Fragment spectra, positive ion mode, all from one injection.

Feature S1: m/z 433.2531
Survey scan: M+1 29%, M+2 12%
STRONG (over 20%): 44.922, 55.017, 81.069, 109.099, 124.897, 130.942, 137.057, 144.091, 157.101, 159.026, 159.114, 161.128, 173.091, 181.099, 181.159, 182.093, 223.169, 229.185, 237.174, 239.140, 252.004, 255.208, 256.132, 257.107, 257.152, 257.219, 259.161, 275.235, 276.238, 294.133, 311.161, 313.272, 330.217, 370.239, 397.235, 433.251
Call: Best ion formula, uncertain: C25H37O6+. This scan alone may not settle the call. Some main peaks are unassigned, so the spectrum may be mixed. RT 627 s. Energy setting: 20.

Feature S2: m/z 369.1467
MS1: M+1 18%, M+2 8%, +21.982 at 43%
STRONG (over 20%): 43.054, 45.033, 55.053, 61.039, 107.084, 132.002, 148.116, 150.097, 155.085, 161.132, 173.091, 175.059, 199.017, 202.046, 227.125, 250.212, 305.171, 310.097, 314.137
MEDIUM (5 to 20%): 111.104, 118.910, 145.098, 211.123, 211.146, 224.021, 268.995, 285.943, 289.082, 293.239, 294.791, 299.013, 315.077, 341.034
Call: Low-mass fragments fit 55.053 C4H7+, 45.033 C2H5O+, 43.054 C3H7+. Tentative formulas, best first: C17H25N2O5S+, score 0.08. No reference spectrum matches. RT 627 s. Energy setting: 20.

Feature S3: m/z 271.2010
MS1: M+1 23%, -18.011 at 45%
STRONG (over 20%): 41.038 [C3H5+], 43.054 [C3H7+], 53.036, 55.054 [C4H7+], 57.070 [C4H9+], 67.054 [C5H7+], 71.049 [C4H7O+], 79.055 [C6H7+], 80.056, 81.068 [C6H9+], 93.069 [C7H9+], 96.090, 105.068 [C8H9+], 115.048, 133.063 [C9H9O+], 133.100 [C10H13+], 137.097 [C9H13O+], 141.067, 147.115 [C11H15+], 153.067, 159.116 [C12H15+], 169.097, 171.116 [C13H15+], 173.129, 183.114 [C14H15+ (C5H12O lost)], 183.136, 197.128, 198.141, 213.161 [C16H21+ (C3H6O lost)], 214.164, 227.067, 229.155 [C16H21O+ (C3H6 lost)], 253.193 [C19H25+ (H2O lost)], 254.246, 271.201
MEDIUM (5 to 20%): 70.063
Call: Best ion formula, uncertain: C19H27O+. This scan alone may not settle the call. RT 627 s. Energy setting: 20.

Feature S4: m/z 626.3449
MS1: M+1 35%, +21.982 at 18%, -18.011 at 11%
STRONG (over 20%): 76.039 [C2H6NO2+], 339.261, 414.294, 415.299, 432.305, 433.305 [C30H41O2+]
MEDIUM (5 to 20%): 93.069 [C7H9+], 105.067, 149.128, 158.078, 185.129 [C14H17+], 197.129, 201.159, 215.178 [C16H23+], 225.159, 226.069 [C10H12NO5+], 229.155 [C16H21O+], 241.189, 243.170, 243.204, 252.159 [C14H22NO3+], 254.199, 255.204, 282.236, 292.185, 304.197, 314.095, 321.251, 416.286, 450.316 [C26H44NO5+], 450.418, 485.202 [C23H33O11+], 489.140, 506.179, 624.562, 626.351 [C32H52NO11+ (precursor)]
Call: Likely formula C32H51NO11 ([M+H]+, ion C32H52NO11+). This scan alone may not settle the call. RT 627 s. Energy setting: 20.
Structure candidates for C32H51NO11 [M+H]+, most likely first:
- 23% Glycochenodeoxycholic acid 3-glucuronide, CC(CCC(=O)NCC(=O)O)C1CCC2C3C(O)CC4CC(OC5OC(C(=O)O)C(O)C(O)C5O)CCC4(C)C3CCC12C
- 77% not listed

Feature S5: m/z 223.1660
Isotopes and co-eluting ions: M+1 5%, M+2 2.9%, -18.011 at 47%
STRONG (over 20%): 41.038 [C3H5+], 45.032 [C2H5O+], 55.020, 55.053 [C4H7+], 57.070 [C4H9+], 67.053 [C5H7+], 73.028 [C3H5O2+], 75.033, 93.069 [C7H9+], 121.097, 123.076, 145.098, 158.109, 188.153
MEDIUM (5 to 20%): 92.984, 163.213, 163.939, 186.909
Call: The ion is C14H23O2+. This scan alone may not settle the call. RT 627 s. Energy setting: 20.

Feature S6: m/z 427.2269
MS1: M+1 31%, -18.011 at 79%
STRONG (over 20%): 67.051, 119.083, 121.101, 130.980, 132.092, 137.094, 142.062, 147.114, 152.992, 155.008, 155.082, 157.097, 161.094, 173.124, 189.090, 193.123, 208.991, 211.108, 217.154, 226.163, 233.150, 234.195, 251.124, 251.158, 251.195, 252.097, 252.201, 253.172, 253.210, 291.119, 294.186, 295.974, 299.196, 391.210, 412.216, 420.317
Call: Best ion formula, uncertain: C22H35O8+. This scan alone may not settle the call. Some main peaks are unassigned, so the spectrum may be mixed. RT 627 s. Energy setting: 20.

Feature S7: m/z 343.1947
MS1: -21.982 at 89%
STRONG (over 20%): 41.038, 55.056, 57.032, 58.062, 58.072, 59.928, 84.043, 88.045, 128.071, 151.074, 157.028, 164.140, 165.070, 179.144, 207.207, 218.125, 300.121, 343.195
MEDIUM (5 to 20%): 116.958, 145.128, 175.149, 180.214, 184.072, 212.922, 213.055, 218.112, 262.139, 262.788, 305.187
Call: Low-mass fragments fit 57.032 C3H5O+, 41.038 C3H5+. No confident formula. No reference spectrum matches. RT 627 s. Energy setting: 20.

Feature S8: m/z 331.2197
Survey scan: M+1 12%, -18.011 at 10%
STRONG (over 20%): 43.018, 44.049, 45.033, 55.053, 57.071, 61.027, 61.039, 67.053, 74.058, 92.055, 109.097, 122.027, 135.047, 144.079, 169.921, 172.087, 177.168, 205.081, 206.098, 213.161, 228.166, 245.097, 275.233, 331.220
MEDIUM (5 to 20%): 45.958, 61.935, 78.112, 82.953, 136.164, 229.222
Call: Low-mass fragments fit 74.058 C3H8NO+, 61.027 C2H5O2+, 57.071 C4H9+, 55.053 C4H7+, 45.033 C2H5O+, 44.049 C2H6N+, 43.018 C2H3O+. No confident formula. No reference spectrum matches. RT 627 s. Energy setting: 20.

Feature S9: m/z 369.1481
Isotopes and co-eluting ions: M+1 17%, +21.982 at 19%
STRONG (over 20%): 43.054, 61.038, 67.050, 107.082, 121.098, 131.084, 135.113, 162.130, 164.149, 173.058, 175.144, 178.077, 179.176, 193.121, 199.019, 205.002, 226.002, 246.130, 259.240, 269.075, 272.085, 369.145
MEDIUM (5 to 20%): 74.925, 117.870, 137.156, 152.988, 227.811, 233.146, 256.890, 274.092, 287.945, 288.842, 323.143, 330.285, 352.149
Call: Mass differences fit CH2O2 to 323.143. Low-mass fragments fit 43.054 C3H7+. No confident formula. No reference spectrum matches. RT 628 s. Energy setting: 20.

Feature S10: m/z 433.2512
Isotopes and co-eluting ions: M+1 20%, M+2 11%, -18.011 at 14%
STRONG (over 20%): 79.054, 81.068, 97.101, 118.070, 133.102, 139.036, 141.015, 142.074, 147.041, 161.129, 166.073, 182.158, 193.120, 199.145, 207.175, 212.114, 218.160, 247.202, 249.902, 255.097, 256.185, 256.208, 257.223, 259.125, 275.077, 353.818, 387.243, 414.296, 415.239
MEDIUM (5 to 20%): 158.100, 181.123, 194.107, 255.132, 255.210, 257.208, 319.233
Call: Best ion formula, uncertain: C25H37O6+. This scan alone may not settle the call. Some main peaks are unassigned, so the spectrum may be mixed. RT 628 s. Energy setting: 20.

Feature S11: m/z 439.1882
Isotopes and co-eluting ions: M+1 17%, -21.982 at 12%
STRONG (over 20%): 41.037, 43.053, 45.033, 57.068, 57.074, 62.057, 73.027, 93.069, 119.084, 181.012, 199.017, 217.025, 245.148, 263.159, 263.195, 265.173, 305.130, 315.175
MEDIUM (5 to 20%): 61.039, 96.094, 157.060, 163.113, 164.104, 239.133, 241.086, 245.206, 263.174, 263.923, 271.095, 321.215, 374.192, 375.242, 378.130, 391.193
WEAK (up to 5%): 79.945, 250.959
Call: Mass differences fit C6H8O6 to 263.159. Low-mass fragments fit 73.027 C3H5O2+, 57.068 C4H9+, 45.033 C2H5O+, 43.053 C3H7+, 41.037 C3H5+. No confident formula. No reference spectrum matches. RT 628 s. Energy setting: 20.

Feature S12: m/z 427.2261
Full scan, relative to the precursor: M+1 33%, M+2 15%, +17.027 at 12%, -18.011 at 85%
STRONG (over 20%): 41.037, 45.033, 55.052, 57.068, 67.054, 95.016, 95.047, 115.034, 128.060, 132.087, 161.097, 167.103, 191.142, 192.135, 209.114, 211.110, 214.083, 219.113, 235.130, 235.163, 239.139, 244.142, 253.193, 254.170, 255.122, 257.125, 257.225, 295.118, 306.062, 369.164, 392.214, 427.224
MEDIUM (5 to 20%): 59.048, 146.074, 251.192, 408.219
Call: Mass differences fit C6H8O6 to 251.192. Low-mass fragments fit 59.048 C3H7O+, 57.068 C4H9+, 45.033 C2H5O+, 41.037 C3H5+. No confident formula. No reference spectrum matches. RT 628 s. Energy setting: 20.

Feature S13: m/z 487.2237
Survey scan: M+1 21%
STRONG (over 20%): 45.033 [C2H5O+], 57.070 [C4H9+], 71.085 [C5H11+], 91.061, 127.109, 199.019 [C6H8NaO6+], 217.028, 359.206, 487.225 [C25H36NaO8+ (precursor)]
MEDIUM (5 to 20%): 43.053 [C3H7+], 75.042 [C3H7O2+], 119.085 [C9H11+], 123.040 [C5H8NaO2+], 133.086 [C6H13O3+], 143.082, 147.114, 162.999 [C6H4NaO4+], 163.075 [C10H11O2+], 166.996, 233.149 [C13H22NaO2+], 257.223, 258.227, 269.065, 275.197, 277.210 [C16H30NaO2+], 283.203, 291.229, 299.149 [C15H23O6+], 311.203 [C14H31O7+], 312.053, 313.207, 329.201, 335.254, 361.206, 375.168, 445.010
Call: Best ion formula, uncertain: C25H36NaO8+. This scan alone may not settle the call. RT 628 s. Energy setting: 20.

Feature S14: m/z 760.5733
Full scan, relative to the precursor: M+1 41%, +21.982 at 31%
STRONG (over 20%): 184.071 [C5H15NO4P+], 760.577 [C42H83NO8P+ (precursor)]
MEDIUM (5 to 20%): 124.995, 136.111 [C9H14N+], 166.061 [C5H13NO3P+], 169.095, 185.078 [C9H13O4+], 186.078, 252.283, 255.127, 279.150, 309.124, 441.198, 498.692, 657.024, 758.537, 758.563
WEAK (up to 5%): 241.154 [C10H26O4P+], 340.109, 353.170, 485.230, 492.261, 535.263, 535.285, 559.279, 629.587
Call: Tentatively the lipid PC 34:1 (C42H82NO8P, [M+H]+). RT 628 s. Energy setting: 20.

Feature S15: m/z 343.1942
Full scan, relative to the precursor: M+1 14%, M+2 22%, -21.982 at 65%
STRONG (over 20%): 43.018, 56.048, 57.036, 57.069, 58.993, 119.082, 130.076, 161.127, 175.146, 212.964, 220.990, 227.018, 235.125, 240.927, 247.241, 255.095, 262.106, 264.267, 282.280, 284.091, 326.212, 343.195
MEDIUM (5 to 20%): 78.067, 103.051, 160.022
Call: Low-mass fragments fit 57.069 C4H9+, 56.048 C3H6N+, 43.018 C2H3O+. No confident formula. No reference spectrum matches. RT 628 s. Energy setting: 20.

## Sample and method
Sample origin: Homo sapiens
Instrument: Bruker TIMS tof MS
Study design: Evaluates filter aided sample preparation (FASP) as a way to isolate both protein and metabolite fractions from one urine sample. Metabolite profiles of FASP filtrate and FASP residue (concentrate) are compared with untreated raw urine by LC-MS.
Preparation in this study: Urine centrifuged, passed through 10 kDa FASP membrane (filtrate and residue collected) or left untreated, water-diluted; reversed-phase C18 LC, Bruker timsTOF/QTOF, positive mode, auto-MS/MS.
Sample metadata: extract: FASP filtrate; material: urine; chromatography: Reversed phase; Bruker Intensity Solo 1.8 C18-2 (2.1 × 100 mm 1.8 μm 90 Å); factor: Metabolite peak Area
Title: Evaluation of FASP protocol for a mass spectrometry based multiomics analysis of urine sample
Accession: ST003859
